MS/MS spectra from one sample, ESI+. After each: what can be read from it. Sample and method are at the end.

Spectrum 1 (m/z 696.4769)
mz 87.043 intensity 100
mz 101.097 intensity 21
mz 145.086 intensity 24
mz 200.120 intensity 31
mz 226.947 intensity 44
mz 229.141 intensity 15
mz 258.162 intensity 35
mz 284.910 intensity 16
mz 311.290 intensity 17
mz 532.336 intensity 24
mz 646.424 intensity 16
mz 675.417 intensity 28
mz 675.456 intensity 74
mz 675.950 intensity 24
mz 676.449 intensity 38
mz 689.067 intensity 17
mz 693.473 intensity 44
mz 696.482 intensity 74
Small ions: 145.086 C7H13O3+, 87.043 C4H7O2+. Eluted at 506 s.

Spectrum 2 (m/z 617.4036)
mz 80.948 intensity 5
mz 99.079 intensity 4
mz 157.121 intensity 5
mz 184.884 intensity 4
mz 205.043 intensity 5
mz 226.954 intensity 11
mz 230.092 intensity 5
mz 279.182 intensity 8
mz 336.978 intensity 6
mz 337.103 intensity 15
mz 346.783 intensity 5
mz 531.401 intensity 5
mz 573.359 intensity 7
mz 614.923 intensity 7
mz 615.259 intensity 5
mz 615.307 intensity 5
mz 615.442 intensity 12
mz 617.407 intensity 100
Tentative composition C36H57O8+. This scan alone may not settle the call. Eluted at 507 s.

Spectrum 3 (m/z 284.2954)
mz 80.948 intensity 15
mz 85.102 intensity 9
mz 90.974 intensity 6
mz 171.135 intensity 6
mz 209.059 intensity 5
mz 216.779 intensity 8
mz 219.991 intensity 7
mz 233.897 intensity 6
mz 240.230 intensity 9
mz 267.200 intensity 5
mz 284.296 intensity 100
Tentative composition C18H38NO+. This scan alone may not settle the call. Eluted at 508 s.

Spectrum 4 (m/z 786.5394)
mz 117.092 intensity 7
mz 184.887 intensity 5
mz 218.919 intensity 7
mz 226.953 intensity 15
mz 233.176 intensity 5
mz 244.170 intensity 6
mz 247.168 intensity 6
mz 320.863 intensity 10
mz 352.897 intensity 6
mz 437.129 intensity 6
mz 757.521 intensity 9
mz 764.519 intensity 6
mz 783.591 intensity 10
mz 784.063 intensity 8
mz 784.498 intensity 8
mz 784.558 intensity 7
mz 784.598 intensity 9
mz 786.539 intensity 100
Tentative composition C46H77NO7P+. This scan alone may not settle the call. Eluted at 508 s.

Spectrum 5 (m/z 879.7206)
mz 158.965 intensity 7
mz 226.953 intensity 9
mz 264.936 intensity 5
mz 362.929 intensity 9
mz 388.845 intensity 6
mz 451.354 intensity 100 (C29H48NaO2+)
mz 452.361 intensity 42 (C29H49NaO2+•)
mz 453.358 intensity 10
mz 469.366 intensity 41
mz 470.369 intensity 5
mz 522.981 intensity 5
mz 533.387 intensity 6
mz 612.400 intensity 5
mz 808.596 intensity 10
mz 822.905 intensity 5
mz 823.203 intensity 5
mz 835.151 intensity 6
mz 879.721 intensity 11 (C58H96NaO4+ (precursor))
Tentative composition C58H96NaO4+. Eluted at 511 s.

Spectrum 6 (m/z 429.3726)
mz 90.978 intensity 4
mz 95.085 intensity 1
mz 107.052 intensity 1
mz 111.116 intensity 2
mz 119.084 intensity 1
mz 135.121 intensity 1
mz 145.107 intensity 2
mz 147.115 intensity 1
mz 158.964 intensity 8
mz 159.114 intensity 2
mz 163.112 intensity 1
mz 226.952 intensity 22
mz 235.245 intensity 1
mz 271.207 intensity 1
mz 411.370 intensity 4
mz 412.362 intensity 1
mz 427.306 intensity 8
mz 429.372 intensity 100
Composition C29H49O2+; not identified further. This scan alone may not settle the call. Eluted at 512 s.

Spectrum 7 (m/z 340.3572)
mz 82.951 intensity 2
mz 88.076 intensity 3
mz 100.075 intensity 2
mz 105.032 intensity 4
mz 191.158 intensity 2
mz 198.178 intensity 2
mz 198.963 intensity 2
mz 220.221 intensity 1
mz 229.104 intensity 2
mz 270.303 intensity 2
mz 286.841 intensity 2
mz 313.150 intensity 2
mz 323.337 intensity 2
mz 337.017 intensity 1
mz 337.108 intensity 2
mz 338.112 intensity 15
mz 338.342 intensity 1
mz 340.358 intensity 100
Composition C22H46NO+; not identified further. This scan alone may not settle the call. Eluted at 513 s.

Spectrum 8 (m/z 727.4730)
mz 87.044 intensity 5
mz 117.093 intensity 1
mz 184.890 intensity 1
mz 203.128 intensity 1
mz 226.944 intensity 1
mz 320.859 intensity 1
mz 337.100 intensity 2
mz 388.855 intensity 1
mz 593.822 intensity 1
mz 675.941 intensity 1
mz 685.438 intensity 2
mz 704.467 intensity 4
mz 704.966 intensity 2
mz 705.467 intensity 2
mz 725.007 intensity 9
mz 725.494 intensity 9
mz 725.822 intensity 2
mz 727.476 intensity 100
Small ions: 87.044 C4H7O2+. Eluted at 514 s.

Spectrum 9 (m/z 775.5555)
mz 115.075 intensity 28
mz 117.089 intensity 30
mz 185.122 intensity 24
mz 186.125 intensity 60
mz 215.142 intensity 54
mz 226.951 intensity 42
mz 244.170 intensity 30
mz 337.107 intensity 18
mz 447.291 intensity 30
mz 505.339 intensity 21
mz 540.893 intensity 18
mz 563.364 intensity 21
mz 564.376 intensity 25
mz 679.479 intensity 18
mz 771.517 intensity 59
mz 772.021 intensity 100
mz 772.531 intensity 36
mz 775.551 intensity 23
Tentative composition C43H75N4O8+. This ion alone may not settle the call. Eluted at 517 s.

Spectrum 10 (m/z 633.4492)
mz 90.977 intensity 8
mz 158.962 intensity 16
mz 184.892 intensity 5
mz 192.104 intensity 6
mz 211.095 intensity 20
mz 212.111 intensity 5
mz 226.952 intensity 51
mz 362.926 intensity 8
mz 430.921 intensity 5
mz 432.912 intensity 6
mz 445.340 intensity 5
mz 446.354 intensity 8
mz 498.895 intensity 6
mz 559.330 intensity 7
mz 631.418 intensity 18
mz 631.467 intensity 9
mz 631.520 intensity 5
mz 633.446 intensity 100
Tentative composition C39H62NaO5+. This ion alone may not settle the call. Eluted at 522 s.

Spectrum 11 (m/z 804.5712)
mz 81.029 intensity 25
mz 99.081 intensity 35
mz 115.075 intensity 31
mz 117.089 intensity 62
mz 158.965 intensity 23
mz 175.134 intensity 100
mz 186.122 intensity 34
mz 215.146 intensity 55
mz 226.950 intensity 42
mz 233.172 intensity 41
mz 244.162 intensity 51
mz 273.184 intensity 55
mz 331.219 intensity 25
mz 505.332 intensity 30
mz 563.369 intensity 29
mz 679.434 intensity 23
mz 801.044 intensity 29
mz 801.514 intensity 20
Small ions: 115.075 C6H11O2+, 99.081 C6H11O+. Eluted at 524 s.

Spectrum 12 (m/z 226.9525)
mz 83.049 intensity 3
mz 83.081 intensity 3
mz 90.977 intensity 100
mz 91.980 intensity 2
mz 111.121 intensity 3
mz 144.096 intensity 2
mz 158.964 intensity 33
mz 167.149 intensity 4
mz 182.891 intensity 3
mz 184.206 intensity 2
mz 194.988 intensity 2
Reads as salt cluster ion (C3HO4F3Na3+). Eluted at 538 s.

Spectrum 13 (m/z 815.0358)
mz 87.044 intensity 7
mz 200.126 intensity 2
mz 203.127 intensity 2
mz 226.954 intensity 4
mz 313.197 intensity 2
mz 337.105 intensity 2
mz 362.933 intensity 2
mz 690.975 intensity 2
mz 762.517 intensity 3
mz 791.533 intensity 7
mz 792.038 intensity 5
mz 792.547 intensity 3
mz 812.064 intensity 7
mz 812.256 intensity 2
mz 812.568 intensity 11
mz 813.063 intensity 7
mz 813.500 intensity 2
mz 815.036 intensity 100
Small ions: 87.044 C4H7O2+. Eluted at 539 s.

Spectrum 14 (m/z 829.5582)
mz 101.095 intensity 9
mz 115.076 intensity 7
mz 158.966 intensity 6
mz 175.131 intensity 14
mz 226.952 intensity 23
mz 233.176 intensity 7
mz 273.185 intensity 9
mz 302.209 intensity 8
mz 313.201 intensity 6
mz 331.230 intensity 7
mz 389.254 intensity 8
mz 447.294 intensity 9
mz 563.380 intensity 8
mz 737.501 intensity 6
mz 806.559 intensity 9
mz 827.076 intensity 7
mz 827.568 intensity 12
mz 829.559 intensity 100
No annotation. Eluted at 540 s.

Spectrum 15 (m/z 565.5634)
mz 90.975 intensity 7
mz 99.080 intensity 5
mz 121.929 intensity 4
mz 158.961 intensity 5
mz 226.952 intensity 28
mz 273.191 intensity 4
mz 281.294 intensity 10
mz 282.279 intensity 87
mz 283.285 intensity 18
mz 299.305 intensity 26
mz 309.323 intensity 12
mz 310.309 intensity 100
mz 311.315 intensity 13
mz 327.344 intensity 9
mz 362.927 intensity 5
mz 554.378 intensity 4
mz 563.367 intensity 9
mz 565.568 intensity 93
Composition C36H73N2O2+; not identified further. This scan alone may not settle the call. Eluted at 541 s.

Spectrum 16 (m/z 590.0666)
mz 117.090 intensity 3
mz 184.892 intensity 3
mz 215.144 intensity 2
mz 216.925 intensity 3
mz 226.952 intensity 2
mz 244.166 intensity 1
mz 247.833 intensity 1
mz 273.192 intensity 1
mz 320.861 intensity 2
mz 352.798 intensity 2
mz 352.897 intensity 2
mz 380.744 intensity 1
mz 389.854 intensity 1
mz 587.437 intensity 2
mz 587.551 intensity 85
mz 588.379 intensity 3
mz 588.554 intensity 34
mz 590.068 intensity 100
Reads as inorganic or metal-containing ion. This scan alone may not settle the call. Eluted at 545 s.

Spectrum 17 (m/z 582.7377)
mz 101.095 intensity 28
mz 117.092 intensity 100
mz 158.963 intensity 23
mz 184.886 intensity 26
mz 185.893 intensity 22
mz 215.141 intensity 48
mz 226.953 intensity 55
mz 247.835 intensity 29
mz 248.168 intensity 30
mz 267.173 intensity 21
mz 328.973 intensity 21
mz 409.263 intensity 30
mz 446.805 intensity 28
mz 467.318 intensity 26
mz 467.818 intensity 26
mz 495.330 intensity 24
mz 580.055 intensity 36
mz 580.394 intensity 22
Small ions: 101.095 C6H13O+. Eluted at 547 s.

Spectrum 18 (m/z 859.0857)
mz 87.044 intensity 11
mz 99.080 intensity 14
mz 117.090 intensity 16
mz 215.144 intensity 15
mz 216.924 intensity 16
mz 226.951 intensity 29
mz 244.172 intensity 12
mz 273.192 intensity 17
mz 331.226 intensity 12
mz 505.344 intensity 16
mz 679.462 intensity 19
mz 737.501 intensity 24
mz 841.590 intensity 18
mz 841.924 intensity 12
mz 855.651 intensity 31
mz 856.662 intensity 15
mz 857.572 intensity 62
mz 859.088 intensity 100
Small ions: 99.080 C6H11O+, 87.044 C4H7O2+. Eluted at 551 s.

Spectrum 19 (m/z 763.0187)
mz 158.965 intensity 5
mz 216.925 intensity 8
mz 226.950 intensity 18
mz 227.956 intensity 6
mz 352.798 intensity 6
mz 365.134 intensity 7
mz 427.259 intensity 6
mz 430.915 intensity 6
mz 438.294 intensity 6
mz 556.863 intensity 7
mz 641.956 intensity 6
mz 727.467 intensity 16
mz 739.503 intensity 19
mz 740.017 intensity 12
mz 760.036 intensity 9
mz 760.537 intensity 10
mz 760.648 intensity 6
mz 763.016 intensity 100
Unknown. Eluted at 554 s.

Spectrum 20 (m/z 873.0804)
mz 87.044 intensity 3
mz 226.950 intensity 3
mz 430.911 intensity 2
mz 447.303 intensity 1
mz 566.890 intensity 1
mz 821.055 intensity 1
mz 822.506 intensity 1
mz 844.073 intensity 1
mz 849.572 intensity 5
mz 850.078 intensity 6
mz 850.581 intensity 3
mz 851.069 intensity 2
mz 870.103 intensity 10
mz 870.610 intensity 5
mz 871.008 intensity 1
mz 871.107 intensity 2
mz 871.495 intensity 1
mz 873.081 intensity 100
Small ions: 87.044 C4H7O2+. Eluted at 559 s.

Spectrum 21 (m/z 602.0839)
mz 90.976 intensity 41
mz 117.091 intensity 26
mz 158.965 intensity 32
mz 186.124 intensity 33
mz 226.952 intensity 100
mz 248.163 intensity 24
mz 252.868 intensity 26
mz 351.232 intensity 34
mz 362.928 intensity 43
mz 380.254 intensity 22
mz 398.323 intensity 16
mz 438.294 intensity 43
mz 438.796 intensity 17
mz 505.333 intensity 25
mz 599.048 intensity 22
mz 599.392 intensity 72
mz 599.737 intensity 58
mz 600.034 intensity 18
Small ions: 117.091 C6H13O2+. Eluted at 560 s.

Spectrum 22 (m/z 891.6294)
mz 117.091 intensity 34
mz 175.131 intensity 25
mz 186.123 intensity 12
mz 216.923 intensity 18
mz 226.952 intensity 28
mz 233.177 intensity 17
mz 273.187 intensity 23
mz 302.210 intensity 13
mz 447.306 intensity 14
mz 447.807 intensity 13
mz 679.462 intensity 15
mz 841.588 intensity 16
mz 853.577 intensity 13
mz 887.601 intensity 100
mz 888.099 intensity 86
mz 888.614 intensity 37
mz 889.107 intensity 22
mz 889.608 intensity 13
Small ions: 117.091 C6H13O2+. Eluted at 562 s.

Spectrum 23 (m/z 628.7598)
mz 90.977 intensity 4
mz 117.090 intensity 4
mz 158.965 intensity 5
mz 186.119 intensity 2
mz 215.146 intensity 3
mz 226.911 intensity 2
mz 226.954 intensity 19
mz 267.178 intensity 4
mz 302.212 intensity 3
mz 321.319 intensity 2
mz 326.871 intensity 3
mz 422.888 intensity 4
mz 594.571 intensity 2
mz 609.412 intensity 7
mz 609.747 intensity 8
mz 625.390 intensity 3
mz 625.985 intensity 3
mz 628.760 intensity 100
Reads as inorganic or metal-containing ion. This scan alone may not settle the call. Eluted at 566 s.

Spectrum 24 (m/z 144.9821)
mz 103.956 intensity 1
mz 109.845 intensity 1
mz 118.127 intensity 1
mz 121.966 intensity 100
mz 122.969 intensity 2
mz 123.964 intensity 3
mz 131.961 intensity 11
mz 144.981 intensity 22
Reads as inorganic or metal-containing ion. Eluted at 571 s.

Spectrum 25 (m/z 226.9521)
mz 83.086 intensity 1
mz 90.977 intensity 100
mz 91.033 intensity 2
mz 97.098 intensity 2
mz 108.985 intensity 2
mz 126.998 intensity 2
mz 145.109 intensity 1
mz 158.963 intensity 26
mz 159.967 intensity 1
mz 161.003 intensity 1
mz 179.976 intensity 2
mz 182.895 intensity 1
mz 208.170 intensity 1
Reads as salt cluster ion (C3HO4F3Na3+). Eluted at 574 s.

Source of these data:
Organism or sample type: Homo sapiens
Acquired on: maXis
Material: feces
Study: Danone fermentation study
MassIVE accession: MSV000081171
